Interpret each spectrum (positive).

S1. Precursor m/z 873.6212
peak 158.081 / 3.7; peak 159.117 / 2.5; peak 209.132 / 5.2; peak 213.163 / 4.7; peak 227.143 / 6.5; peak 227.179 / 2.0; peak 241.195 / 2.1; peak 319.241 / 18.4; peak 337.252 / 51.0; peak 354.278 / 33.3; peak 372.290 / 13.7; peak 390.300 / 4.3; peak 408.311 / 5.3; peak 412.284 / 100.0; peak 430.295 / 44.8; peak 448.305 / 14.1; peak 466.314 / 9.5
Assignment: Likely formula C50H81NO10 ([M+NH4]+, ion C50H85N2O10+). Estimated probability 0.74. tR 450 s.
Fragment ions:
  448.305: C26H42NO5+
  430.295: C26H40NO4+
  412.284: C26H38NO3+
  408.311: C24H42NO4+
  390.300: C24H40NO3+
  372.290: C24H38NO2+
  354.278: C24H36NO+
  337.252: C24H33O+
  319.241: C24H31+
  227.143: C16H19O+
  213.163: C16H21+
  209.132: C16H17+
Chance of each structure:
  CC(CCC(=O)NCC(=O)OC1CCC2(C)C(C1)CC(O)C1C2CC(O)C2(C)C(C(C)CCC(=O)O)CCC12)C1CCC2C3C(O)CC4CC(O)CCC4(C)C3CC(O)C12C as [M+NH4]+ 0.20
  CC(CCC(=O)NC(O)C(O)NC(=O)CCC(C)C1CCC2C3C(O)CC4CC(O)CCC4(C)C3CC(O)C12C)C1CCC2C3C(O)CC4CC(O)CCC4(C)C3CC(O)C12C as [M+H]+ (in silico) 0.06
  CC(CCC(=O)OC1CCC2(C)C(C1)CC(O)C1C2CC(O)C2(C)C(C(C)CCC(=O)NCC(=O)O)CCC12)C1CCC2C3C(O)CC4CC(O)CCC4(C)C3CC(O)C12C as [M+NH4]+ 0.05
  none of these 0.69

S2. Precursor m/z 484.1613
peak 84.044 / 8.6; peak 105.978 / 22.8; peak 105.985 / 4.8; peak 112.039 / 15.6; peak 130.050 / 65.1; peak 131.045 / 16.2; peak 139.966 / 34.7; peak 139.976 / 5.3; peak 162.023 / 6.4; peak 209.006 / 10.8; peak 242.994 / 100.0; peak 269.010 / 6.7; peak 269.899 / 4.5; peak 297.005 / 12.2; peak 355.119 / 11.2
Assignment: Mass differences fit C5H7NO3 to 355.119. Small ions: 130.050 C5H8NO3+, 112.039 C5H6NO2+, 84.044 C4H6NO+. tR 433 s.

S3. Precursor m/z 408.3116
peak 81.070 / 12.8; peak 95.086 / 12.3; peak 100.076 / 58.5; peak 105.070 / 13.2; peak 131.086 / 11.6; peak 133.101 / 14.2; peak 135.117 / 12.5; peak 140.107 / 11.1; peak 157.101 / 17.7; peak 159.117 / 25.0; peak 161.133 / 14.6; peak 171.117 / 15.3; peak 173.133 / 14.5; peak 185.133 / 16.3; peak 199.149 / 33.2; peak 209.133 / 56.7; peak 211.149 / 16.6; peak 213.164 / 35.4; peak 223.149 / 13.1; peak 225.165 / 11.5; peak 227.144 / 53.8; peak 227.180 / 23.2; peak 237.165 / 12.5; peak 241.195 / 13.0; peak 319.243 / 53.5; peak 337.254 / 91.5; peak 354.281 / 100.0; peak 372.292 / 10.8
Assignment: Likely formula C24H41NO4 ([M+H]+, ion C24H42NO4+). Likely class: Steroids and steroid derivatives. Estimated probability 0.91. tR 451 s.
Fragment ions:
  319.243: C24H31+ (loss of H11NO4)
  223.149: C17H19+
  213.164: C16H21+
  211.149: C16H19+
  209.133: C16H17+
  199.149: C15H19+
  185.133: C14H17+
  173.133: C13H17+
  171.117: C13H15+
  161.133: C12H17+
  159.117: C12H15+
  157.101: C12H13+
  140.107: C8H14NO+
  135.117: C10H15+
  133.101: C10H13+
  131.086: C10H11+
  105.070: C8H9+
  100.076: C5H10NO+
  95.086: C7H11+
  81.070: C6H9+
Chance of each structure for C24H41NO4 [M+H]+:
  CC(CCC(N)=O)C1CCC2C3C(O)CC4CC(O)CCC4(C)C3CC(O)C12C 0.45
  CC(CCC(=O)O)C1CCC2C3C(O)CC4CC(N)CCC4(C)C3CC(O)C12C 0.05
  none of these 0.50

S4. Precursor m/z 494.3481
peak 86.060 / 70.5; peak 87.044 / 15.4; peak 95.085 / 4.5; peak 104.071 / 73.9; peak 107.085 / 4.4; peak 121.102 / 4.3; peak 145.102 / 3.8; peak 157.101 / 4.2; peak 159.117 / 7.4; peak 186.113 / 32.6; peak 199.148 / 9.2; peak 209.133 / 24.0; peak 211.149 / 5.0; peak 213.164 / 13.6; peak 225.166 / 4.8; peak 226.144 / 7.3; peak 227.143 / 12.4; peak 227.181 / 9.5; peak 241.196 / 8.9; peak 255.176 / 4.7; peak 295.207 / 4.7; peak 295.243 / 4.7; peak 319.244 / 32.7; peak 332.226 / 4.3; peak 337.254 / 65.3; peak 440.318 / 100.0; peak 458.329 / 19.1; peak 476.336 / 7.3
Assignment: Likely formula C28H47NO6 ([M+H]+, ion C28H48NO6+). Likely class: Steroids and steroid derivatives. Estimated probability 0.97. tR 457 s.
Fragment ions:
  476.336: C28H46NO5+ (loss of H2O)
  227.143: C16H19O+
  226.144: C12H20NO3+
  213.164: C16H21+
  209.133: C16H17+
  199.148: C15H19+
  186.113: C9H16NO3+
  159.117: C12H15+
  157.101: C12H13+
  121.102: C9H13+
  107.085: C8H11+
  104.071: C4H10NO2+
  95.085: C7H11+
  87.044: C4H7O2+
  86.060: C4H8NO+
Chance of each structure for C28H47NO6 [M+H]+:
  CCOC(=O)CNC(=O)CCC(C)C1CCC2C3C(O)CC4CC(O)CCC4(C)C3CC(O)C12C 0.05
  CC(CCC(=O)NCCCC(=O)O)C1CCC2C3C(O)CC4CC(O)CCC4(C)C3CC(O)C12C (in silico) 0.05
  none of these 0.90

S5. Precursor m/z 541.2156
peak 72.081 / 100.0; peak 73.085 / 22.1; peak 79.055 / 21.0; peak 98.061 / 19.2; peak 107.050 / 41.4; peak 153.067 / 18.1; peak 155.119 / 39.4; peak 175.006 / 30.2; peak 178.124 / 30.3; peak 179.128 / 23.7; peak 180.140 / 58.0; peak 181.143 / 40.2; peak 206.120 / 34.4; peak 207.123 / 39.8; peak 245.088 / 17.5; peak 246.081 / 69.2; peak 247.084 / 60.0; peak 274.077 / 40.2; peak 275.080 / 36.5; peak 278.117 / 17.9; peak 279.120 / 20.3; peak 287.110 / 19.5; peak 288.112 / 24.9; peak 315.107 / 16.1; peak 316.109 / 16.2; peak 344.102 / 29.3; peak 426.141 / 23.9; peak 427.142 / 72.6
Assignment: [M+H]+ of C24H36N4O6S2; probably Romidepsin, CC=C1NC(=O)C2CSSCCC=CC(CC(=O)NC(C(C)C)C(=O)N2)OC(=O)C(C(C)C)NC1=O or a near isomer. Estimated probability 0.75. tR 459 s.
Fragment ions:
  426.141: C20H28NO5S2+
  344.102: C18H20N2OS2+•
  316.109: C13H20N2O5S+•
  275.080: C9H15N4O4S+
  247.084: C13H13NO4+•
  246.081: C13H14N2OS+•
  179.128: C8H19O4+
  107.050: C7H7O+
  98.061: C5H8NO+
  79.055: C6H7+
  72.081: C4H10N+
Chance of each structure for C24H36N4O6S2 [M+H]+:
  Romidepsin, CC=C1NC(=O)C2CSSCCC=CC(CC(=O)NC(C(C)C)C(=O)N2)OC(=O)C(C(C)C)NC1=O 0.29
  none of these 0.71

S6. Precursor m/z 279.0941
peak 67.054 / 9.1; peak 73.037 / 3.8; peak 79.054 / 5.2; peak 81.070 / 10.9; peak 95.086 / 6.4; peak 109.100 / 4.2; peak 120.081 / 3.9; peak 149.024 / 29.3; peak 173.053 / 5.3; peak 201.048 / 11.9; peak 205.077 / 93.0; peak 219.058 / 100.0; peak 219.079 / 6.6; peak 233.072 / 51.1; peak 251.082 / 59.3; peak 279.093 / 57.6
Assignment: Ion formula probably C18H16OP+. A better scan would help confirm this. Some main peaks are unassigned, so the spectrum may be mixed. tR 432 s.

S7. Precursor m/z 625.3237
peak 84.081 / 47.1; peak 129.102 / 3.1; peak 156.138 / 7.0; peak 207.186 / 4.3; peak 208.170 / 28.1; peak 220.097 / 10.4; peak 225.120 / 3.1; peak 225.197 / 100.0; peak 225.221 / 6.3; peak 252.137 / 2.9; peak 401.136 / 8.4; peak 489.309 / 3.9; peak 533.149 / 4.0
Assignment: Ion formula probably C33H45N4O8+. Estimated probability 0.53. tR 441 s.
Fragment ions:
  225.221: C15H29O+
  225.197: C13H25N2O+
  220.097: C12H14NO3+
  208.170: C13H22NO+
  207.186: C13H23N2+
  156.138: C9H18NO+
  84.081: C5H10N+

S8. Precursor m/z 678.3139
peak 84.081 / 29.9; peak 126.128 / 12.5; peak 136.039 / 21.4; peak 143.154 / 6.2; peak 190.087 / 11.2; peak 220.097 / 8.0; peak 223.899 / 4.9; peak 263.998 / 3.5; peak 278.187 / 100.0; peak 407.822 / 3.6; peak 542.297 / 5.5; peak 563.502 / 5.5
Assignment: Tentative formulas, best first: C34H48NO13+ (score 0.39, explains 79%). Small ions: 143.154 C8H19N2+, 126.128 C8H16N+, 84.081 C5H10N+. Often a marker: 84.081 (lysine or pipecolate immonium); isomers are possible. tR 429 s.

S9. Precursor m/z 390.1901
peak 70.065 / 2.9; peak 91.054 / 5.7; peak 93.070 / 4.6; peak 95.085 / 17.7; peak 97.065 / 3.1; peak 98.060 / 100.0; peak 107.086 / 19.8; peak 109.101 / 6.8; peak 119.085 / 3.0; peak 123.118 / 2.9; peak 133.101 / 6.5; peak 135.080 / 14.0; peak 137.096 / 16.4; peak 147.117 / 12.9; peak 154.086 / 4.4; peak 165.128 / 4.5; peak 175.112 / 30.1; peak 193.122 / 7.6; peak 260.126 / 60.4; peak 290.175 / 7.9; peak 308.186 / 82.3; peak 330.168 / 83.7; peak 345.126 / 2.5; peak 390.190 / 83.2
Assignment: Ion formula probably C21H28NO6+. Estimated probability 0.77. tR 429 s.
Fragment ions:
  390.190: precursor
  308.186: C17H26NO4+ (loss of C4H2O2)
  290.175: C17H24NO3+
  193.122: C12H17O2+
  175.112: C12H15O+
  165.128: C11H17O+
  154.086: C8H12NO2+
  147.117: C11H15+
  137.096: C9H13O+
  135.080: C9H11O+
  133.101: C10H13+
  109.101: C8H13+
  107.086: C8H11+
  98.060: C5H8NO+
  95.085: C7H11+
  93.070: C7H9+
  91.054: C7H7+

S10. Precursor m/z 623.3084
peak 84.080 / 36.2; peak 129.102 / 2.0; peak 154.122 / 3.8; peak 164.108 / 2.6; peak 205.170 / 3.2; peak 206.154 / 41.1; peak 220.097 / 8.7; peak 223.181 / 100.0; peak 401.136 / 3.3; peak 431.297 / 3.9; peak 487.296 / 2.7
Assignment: Likely formula C33H42N4O8 ([M+H]+, ion C33H43N4O8+). Likely class: Benzene and substituted derivatives. Estimated probability 0.85. tR 450 s.
Fragment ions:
  223.181: C13H23N2O+
  220.097: C12H14NO3+
  206.154: C13H20NO+
  84.080: C5H10N+

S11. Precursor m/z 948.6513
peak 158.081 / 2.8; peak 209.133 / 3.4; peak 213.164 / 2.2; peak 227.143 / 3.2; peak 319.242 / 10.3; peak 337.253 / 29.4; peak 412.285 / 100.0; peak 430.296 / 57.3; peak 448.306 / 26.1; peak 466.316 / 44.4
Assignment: [2M+NH4]+ of C26H43NO6; best candidate, uncertain: glycocholic acid, CC(CCC(=O)NCC(=O)O)C1CCC2C3C(O)CC4CC(O)CCC4(C)C3CC(O)C12C. Likely class: Steroids and steroid derivatives. This ion alone may not settle the call. Estimated probability 0.67. tR 447 s.
Fragment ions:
  466.316: C26H44NO6+
  448.306: C26H42NO5+
  430.296: C26H40NO4+
  412.285: C26H38NO3+
  337.253: C24H33O+
  319.242: C24H31+

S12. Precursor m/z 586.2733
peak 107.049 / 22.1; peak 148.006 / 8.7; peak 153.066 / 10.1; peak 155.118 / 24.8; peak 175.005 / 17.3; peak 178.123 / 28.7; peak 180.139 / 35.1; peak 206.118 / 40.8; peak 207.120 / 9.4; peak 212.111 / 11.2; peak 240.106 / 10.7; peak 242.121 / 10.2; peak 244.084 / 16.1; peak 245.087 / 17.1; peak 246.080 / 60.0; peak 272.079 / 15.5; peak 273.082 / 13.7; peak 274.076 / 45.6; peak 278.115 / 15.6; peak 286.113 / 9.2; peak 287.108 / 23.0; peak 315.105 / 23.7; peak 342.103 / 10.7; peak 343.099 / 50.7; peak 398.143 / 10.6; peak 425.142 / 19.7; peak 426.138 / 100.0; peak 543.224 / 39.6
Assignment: Small ions: 155.118 C8H15N2O+, 153.066 C7H9N2O2+, 107.049 C7H7O+. tR 459 s.

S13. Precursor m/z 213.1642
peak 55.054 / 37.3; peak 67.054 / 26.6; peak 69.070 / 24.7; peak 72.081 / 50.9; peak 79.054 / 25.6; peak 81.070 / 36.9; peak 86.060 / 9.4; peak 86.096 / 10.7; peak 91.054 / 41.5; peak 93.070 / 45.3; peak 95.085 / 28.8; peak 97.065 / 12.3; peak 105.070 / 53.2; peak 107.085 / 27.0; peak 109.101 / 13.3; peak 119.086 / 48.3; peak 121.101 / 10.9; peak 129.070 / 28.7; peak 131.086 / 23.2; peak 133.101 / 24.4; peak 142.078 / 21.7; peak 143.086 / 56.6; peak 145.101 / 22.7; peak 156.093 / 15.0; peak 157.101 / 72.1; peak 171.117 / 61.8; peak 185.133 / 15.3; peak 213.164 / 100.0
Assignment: Mass differences fit C2H4 to 185.133, C3H6 to 171.117, C4H8 to 157.101, C5H8 to 145.101. Small ions: 171.117 C13H15+, 157.101 C12H13+, 145.101 C11H13+, 143.086 C11H11+, 133.101 C10H13+, 131.086 C10H11+, 129.070 C10H9+, 121.101 C9H13+, 119.086 C9H11+, 109.101 C8H13+, 107.085 C8H11+, 105.070 C8H9+, 95.085 C7H11+, 93.070 C7H9+, 91.054 C7H7+, 81.070 C6H9+, 79.054 C6H7+, 69.070 C5H9+, 67.054 C5H7+, 55.054 C4H7+. Often a marker: 91.054 (benzyl or tropylium); isomers are possible. tR 446 s.

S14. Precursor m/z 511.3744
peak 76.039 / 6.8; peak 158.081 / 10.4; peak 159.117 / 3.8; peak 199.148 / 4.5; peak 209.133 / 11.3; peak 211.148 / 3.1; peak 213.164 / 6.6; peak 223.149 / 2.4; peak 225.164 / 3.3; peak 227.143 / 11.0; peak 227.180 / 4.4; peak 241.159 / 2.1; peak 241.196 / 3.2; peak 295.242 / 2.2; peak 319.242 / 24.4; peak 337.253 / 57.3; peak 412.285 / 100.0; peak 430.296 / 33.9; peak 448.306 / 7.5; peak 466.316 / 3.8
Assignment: Likely formula C28H47NO6 ([M+NH4]+, ion C28H51N2O6+). Likely class: Steroids and steroid derivatives. Estimated probability 0.83. tR 448 s.
Fragment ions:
  448.306: C26H42NO5+ (loss of C2H9NO)
  430.296: C26H40NO4+ (loss of C2H11NO2)
  412.285: C26H38NO3+ (loss of C2H13NO3)
  227.180: C17H23+
  227.143: C16H19O+
  213.164: C16H21+
  209.133: C16H17+
  199.148: C15H19+
  158.081: C7H12NO3+
  76.039: C2H6NO2+
Chance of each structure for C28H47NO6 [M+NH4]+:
  CCOC(=O)CNC(=O)CCC(C)C1CCC2C3C(O)CC4CC(O)CCC4(C)C3CC(O)C12C 0.30
  none of these 0.70

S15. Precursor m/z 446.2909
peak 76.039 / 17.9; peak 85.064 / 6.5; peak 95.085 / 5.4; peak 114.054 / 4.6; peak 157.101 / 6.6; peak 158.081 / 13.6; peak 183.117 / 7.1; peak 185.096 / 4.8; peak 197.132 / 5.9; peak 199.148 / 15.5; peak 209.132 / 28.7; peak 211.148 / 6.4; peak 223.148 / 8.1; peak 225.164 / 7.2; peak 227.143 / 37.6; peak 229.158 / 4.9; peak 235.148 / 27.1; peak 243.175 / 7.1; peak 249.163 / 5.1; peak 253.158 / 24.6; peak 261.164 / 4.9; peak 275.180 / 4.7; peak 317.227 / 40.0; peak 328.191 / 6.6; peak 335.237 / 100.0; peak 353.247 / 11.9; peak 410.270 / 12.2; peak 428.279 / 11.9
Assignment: [M+H-H2O]+ of C26H41NO6; a weak lead is 7-oxo-glycodeoxycholate, CC(CCC(=O)NCC(=O)O)C1CCC2C3C(=O)CC4CC(O)CCC4(C)C3CC(O)C12C or something close to it. Likely class: Steroids and steroid derivatives. Estimated probability 0.52. tR 438 s.
Fragment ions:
  428.279: C26H38NO4+ (loss of H2O)
  410.270: C26H36NO3+ (loss of 2 H2O)
  353.247: C24H33O2+ (loss of C2H7NO3)
  335.237: C24H31O+
  328.191: C20H26NO3+
  317.227: C24H29+
  253.158: C18H21O+
  243.175: C17H23O+
  235.148: C18H19+
  229.158: C16H21O+
  227.143: C16H19O+
  225.164: C17H21+
  223.148: C17H19+
  211.148: C16H19+
  209.132: C16H17+
  199.148: C15H19+
  197.132: C15H17+
  185.096: C13H13O+
  183.117: C14H15+
  158.081: C7H12NO3+
  157.101: C12H13+
  114.054: C5H8NO2+
  95.085: C7H11+
  85.064: C5H9O+
  76.039: C2H6NO2+
Chance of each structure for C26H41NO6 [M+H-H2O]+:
  7-oxo-glycodeoxycholate, CC(CCC(=O)NCC(=O)O)C1CCC2C3C(=O)CC4CC(O)CCC4(C)C3CC(O)C12C 0.43
  none of these 0.57

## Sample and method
Sample origin: Burkholderia
Instrument: Orbitrap ID-X
Preparation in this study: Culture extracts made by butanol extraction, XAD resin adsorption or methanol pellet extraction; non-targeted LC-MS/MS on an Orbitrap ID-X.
Medium: 2S4G
Method: Orbitrap ID-X LC-MS/MS
Extract: methanol pellet extraction
Study: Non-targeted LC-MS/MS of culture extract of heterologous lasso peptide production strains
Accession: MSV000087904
